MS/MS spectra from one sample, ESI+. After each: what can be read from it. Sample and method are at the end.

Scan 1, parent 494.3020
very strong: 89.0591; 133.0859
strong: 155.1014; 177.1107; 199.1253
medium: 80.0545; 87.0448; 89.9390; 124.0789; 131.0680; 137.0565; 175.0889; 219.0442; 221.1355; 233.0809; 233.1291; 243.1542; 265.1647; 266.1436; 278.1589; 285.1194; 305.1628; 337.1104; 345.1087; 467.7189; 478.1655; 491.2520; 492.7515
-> By mass alone: 133.0859 C6H13O3+, 89.0591 C4H9O2+, 87.0448 C4H7O2+. Often a marker: 133.0859 (polyethylene glycol unit), 89.0591 (polyethylene glycol unit); isomers are possible. Retention time: 3.3 min.

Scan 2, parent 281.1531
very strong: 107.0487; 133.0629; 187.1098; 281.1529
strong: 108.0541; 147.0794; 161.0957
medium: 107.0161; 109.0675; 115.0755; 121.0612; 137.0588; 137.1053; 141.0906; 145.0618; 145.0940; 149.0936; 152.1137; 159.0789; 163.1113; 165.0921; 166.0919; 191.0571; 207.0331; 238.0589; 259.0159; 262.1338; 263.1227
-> Best ion formula, uncertain: C19H21O2+. Retention time: 3.3 min.

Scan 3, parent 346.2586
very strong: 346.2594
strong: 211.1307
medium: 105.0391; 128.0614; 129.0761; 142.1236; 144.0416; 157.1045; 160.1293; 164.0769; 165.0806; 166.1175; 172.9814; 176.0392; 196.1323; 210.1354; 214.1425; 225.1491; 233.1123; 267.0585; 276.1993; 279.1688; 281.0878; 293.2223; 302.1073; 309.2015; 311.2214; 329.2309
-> Best ion formula, uncertain: C18H36NO5+. This scan alone may not settle the call. Retention time: 3.4 min.

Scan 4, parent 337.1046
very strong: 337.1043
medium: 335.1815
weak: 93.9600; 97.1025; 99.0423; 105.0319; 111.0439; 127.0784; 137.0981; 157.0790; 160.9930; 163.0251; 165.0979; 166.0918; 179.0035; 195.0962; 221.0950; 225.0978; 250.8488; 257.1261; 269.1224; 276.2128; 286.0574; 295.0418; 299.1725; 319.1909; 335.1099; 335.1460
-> Best ion formula, uncertain: C18H18NaO5+. This scan alone may not settle the call. Retention time: 3.2 min.

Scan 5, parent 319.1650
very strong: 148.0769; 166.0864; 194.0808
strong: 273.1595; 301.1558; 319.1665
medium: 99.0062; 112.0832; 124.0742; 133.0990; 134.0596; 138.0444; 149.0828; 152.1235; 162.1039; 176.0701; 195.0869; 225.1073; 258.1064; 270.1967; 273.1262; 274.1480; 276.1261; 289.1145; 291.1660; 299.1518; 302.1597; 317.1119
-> C17H23N2O4+; most likely C17H22N2O4 as [M+H]+. No structure assigned. This scan alone may not settle the call. (p = 0.77). Retention time: 3.2 min.
Annotated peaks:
134.0596 C8H8NO+ (C9H15NO3 lost)
162.1039 C11H14O+•
166.0864 C9H12NO2+ (C8H11NO2 lost)
176.0701 C10H10NO2+ (C7H13NO2 lost)
194.0808 C10H12NO3+ (C7H11NO lost)
273.1595 C16H21N2O2+ (CH2O2 lost)
301.1558 C17H21N2O3+ (H2O lost)
319.1665 C17H23N2O4+ precursor
Structure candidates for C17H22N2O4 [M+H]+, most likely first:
CCc1c(Cc2[nH]c(C(=O)O)c(C)c2CC)[nH]c(C(=O)O)c1C, p=17%
none of these, p=83%

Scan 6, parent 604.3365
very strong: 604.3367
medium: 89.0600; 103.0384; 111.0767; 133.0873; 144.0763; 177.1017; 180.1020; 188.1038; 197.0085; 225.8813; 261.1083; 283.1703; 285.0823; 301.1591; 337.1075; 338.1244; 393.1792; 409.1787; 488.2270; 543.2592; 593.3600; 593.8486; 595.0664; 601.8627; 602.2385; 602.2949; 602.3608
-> By mass alone: 144.0763 C5H10N3O2+, 103.0384 C4H7O3+, 89.0600 C4H9O2+. Often a marker: 89.0600 (polyethylene glycol unit); isomers are possible. Retention time: 3.5 min.

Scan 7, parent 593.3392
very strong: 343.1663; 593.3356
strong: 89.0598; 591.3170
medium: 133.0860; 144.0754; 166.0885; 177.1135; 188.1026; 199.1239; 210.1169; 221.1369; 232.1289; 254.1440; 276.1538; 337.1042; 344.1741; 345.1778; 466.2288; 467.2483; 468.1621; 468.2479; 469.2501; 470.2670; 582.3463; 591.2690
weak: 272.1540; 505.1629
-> By mass alone: 133.0860 C6H13O3+, 89.0598 C4H9O2+. Often a marker: 133.0860 (polyethylene glycol unit), 89.0598 (polyethylene glycol unit); isomers are possible. Retention time: 3.4 min.

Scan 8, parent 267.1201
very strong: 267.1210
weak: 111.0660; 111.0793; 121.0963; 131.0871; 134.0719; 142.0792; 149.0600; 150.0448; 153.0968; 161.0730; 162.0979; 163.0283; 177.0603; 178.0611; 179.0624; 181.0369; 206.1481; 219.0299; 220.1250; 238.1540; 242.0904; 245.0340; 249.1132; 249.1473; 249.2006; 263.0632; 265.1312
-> Best ion formula, uncertain: C12H20NaO5+. This scan alone may not settle the call. Retention time: 3.2 min.

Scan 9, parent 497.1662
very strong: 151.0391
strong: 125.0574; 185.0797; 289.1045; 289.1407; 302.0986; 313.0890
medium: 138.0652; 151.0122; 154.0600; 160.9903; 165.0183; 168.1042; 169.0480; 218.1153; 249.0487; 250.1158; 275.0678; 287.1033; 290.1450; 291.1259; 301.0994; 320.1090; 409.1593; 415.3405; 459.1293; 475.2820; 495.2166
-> Ion formula C23H29O12+; adduct and structure open. This scan alone may not settle the call. Retention time: 3.2 min.

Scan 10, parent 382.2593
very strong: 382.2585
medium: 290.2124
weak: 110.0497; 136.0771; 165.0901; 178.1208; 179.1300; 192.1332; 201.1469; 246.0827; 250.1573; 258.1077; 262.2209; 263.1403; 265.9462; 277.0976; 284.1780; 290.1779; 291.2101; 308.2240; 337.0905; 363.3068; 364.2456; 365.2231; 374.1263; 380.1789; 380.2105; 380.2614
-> Best ion formula, uncertain: C21H36NO5+. (p = 0.74). Retention time: 3.4 min.
Annotated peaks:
165.0901 C10H13O2+
179.1300 C11H17NO+•
250.1573 C18H20N+ (C3H16O5 lost)
290.2124 C18H28NO2+ (C3H8O3 lost)
364.2456 C21H34NO4+ (H2O lost)
382.2585 C21H36NO5+ precursor
Structure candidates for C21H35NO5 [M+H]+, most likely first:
2,3-dihydroxypropyl 4-(11-hydroxyundecylamino)benzoate, O=C(OCC(O)CO)c1ccc(NCCCCCCCCCCCO)cc1, p=38%
CCNc1ccc(OCCCOCCCCOCCCOCC(C)=O)cc1, p=3%
none of these, p=59%

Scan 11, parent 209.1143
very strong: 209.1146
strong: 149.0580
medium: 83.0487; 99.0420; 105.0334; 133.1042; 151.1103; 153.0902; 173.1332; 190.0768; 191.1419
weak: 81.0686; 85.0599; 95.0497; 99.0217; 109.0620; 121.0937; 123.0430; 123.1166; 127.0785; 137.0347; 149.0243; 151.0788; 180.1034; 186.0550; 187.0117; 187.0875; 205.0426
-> Best ion formula, uncertain: C10H18NaO3+. This scan alone may not settle the call. (p = 0.84). Retention time: 3.4 min.
Annotated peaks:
83.0487 C5H7O+ (C5H11NaO2 lost)
95.0497 C6H7O+ (C4H11NaO2 lost)
99.0420 C3H8NaO2+ (C7H10O lost)
109.0620 C5H10NaO+ (C5H8O2 lost)
123.1166 C9H15+ (CH3NaO3 lost)
149.0580 C7H10NaO2+ (C3H8O lost)
153.0902 C9H13O2+ (CH5NaO lost)
209.1146 C10H18NaO3+ precursor

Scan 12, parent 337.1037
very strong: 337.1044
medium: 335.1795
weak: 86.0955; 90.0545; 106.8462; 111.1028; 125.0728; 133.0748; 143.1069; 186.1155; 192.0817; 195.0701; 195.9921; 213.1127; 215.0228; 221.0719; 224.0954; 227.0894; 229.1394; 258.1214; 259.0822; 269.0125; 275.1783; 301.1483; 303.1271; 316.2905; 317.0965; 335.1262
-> Best ion formula, uncertain: C18H18NaO5+. This scan alone may not settle the call. Retention time: 3.2 min.

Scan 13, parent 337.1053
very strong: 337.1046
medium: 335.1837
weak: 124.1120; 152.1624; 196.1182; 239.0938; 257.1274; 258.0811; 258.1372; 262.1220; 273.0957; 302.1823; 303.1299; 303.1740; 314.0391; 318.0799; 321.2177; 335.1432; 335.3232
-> Best ion formula, uncertain: C18H18NaO5+. This scan alone may not settle the call. Retention time: 3.3 min.

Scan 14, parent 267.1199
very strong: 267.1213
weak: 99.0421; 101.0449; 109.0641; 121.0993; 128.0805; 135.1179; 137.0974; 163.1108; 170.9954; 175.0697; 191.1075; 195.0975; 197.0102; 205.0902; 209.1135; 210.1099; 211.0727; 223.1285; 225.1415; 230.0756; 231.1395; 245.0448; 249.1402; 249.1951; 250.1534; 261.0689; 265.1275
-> Best ion formula, uncertain: C12H20NaO5+. Retention time: 3.2 min.

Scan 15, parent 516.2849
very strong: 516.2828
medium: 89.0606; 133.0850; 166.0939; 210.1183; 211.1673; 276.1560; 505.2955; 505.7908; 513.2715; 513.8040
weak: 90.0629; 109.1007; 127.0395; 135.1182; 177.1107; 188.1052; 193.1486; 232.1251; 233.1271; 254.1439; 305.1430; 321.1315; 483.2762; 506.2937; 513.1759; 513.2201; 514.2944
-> By mass alone: 127.0395 C6H7O3+, 109.1007 C8H13+. Retention time: 3.3 min.

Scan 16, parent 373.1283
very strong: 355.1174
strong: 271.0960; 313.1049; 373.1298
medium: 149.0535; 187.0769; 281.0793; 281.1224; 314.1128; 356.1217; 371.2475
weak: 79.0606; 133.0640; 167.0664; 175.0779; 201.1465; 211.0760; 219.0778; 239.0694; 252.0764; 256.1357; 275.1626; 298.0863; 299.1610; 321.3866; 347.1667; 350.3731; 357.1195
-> C20H21O7+; most likely C20H20O7 as [M+H]+. No structure assigned. (p = 0.82). Retention time: 3.2 min.
Annotated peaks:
211.0760 C14H11O2+ (C6H10O5 lost)
271.0960 C16H15O4+ (C4H6O3 lost)
281.0793 C17H13O4+ (C3H8O3 lost)
313.1049 C18H17O5+ (C2H4O2 lost)
355.1174 C20H19O6+ (H2O lost)
373.1298 C20H21O7+ precursor

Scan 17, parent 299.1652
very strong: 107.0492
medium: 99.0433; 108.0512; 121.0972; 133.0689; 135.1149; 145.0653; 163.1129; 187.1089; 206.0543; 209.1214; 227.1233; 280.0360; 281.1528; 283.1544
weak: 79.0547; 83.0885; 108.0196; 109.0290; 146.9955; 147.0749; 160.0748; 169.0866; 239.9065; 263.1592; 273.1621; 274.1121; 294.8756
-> Best ion formula, uncertain: C19H23O3+. (p = 0.85). Retention time: 3.3 min.
Annotated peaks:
99.0433 C5H7O2+
107.0492 C7H7O+ (C12H16O2 lost)
109.0290 C6H5O2+ (C13H18O lost)
145.0653 C10H9O+ (C9H14O2 lost)
169.0866 C9H13O3+ (C10H10 lost)
281.1528 C19H21O2+ (H2O lost)

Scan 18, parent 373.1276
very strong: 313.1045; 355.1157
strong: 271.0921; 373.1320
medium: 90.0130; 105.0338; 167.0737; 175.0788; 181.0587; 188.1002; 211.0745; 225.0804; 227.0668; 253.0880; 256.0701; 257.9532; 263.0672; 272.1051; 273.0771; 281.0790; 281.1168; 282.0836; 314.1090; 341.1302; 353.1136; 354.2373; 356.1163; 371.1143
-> Best ion formula, uncertain: C20H21O7+. Retention time: 3.2 min.

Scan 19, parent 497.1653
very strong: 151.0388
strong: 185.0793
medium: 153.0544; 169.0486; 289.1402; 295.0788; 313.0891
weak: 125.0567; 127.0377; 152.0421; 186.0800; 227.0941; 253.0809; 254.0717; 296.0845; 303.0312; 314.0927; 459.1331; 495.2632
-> [M+H]+ of C23H28O12; a weak lead is COc1cc(C(=O)OCC2OC(Oc3cc(OC)c(OC)c(OC)c3)C(O)C(O)C2O)ccc1O or something close to it. This scan alone may not settle the call. (p = 0.52). Retention time: 3.2 min.
Annotated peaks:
151.0388 C8H7O3+
153.0544 C8H9O3+
169.0486 C8H9O4+
Structure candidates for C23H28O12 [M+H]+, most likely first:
COc1cc(C(=O)OCC2OC(Oc3cc(OC)c(OC)c(OC)c3)C(O)C(O)C2O)ccc1O, p=28%
none of these, p=72%

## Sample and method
Organism or sample type: Homo sapiens
Mass spectrometer: maXis
Preparation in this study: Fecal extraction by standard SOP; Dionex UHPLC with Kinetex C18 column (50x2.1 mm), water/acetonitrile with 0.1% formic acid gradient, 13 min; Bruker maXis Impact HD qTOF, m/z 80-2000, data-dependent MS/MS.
Material: feces
Dataset: Danone fermentation study
Repository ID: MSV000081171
